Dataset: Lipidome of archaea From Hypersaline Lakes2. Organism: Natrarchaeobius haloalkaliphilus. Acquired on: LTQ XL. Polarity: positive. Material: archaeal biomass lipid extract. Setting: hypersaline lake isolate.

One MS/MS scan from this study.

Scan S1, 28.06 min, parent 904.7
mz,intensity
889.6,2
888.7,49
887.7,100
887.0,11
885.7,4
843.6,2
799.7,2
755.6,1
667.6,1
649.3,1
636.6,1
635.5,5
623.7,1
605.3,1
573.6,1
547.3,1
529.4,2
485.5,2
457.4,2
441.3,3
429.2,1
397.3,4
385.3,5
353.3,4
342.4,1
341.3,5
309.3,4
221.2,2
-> Best ion formula, uncertain: C58H98NO6+.
